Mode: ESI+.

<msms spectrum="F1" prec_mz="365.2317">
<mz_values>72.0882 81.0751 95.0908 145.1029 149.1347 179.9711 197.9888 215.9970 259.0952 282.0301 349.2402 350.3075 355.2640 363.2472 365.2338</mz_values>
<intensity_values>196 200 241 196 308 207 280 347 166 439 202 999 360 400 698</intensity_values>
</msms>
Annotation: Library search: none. Formula: undetermined. RT = 6.1 min

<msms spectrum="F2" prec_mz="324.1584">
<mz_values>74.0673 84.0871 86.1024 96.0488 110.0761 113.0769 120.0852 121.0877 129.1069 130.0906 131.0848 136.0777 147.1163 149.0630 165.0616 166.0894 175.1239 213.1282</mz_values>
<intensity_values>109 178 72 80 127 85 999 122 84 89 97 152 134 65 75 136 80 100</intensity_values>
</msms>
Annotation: Ion formula C15H22N3O5+; adduct and structure open. This scan alone may not settle the call. RT = 2.3 min

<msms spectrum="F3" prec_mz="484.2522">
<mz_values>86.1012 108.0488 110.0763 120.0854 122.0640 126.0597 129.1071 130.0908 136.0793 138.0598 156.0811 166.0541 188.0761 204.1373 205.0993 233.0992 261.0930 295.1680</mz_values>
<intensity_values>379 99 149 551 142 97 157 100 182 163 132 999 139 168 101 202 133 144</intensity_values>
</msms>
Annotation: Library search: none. Formula: undetermined. RT = 3.7 min

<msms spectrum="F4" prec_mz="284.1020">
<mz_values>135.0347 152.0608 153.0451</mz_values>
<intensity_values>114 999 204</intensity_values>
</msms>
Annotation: Ion formula probably C10H14N5O5+. This scan alone may not settle the call. Much of the strong signal is not assigned to this ion. RT = 0.7 min

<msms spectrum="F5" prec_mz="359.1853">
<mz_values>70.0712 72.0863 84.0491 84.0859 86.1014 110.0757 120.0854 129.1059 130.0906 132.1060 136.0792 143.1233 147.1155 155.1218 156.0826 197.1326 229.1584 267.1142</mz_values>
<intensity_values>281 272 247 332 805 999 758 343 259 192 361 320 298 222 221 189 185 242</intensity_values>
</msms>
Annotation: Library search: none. Formula: undetermined. Precursor loses C6H10O5 to 197.1326. RT = 3.2 min

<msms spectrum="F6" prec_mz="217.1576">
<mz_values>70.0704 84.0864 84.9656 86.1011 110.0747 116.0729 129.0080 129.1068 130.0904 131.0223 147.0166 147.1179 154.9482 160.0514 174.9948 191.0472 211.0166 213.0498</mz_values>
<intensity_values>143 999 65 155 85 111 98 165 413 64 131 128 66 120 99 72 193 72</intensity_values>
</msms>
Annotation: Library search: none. Formula: undetermined. RT = 0.6 min

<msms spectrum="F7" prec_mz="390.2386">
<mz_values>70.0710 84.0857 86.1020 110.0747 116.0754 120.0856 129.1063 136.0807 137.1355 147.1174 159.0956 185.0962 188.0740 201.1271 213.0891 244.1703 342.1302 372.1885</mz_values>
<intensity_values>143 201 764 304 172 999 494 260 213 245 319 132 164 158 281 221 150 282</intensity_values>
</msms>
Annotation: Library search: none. Formula: undetermined. RT = 3.6 min

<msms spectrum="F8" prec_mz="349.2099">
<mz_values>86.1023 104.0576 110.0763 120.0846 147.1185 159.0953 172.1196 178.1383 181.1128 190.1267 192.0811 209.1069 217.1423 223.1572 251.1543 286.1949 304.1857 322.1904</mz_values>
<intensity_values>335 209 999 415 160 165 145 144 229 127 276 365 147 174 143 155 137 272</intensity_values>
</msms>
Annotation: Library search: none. Formula: undetermined. RT = 3.8 min

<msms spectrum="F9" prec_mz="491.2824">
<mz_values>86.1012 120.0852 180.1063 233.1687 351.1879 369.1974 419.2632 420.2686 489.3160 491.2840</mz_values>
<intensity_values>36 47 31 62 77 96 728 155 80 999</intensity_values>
<label>"" "C5H14NS+" "C7H18NO2S+" "C11H25N2OS+" "C16H31O6S+" "C16H33O7S+" "C20H39N2O5S+ (C3H4O2 lost)" "" "" "precursor"</label>
</msms>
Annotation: Ion formula probably C23H43N2O7S+. This ion alone may not settle the call. (p = 0.52). RT = 4.6 min

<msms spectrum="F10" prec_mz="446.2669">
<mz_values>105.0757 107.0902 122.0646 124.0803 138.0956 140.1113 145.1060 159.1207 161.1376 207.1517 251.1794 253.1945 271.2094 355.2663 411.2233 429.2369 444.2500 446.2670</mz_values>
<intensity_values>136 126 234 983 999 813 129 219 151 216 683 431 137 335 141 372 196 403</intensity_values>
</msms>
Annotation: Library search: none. Formula: undetermined. RT = 5.2 min

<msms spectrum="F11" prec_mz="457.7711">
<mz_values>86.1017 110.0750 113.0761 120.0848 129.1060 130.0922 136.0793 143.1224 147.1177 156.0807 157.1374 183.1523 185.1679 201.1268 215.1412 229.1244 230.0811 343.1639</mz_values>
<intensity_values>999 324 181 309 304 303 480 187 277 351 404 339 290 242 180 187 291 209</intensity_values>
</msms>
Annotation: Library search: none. Formula: undetermined. RT = 3.5 min

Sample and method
Organism or sample type: Mus musculus
Mass spectrometer: impact
Run details: extract: 50% methanol; latitude and longitude as deposited: 32.84 N, 117.26 W; treatment: Trypanosoma cruzi infection (CL+Luc); time: day 64 post-infection; health: Chagas disease (infected); material: feces; method: LC-MS C18 positive ESI, maXis Impact; infection phase: post
Repository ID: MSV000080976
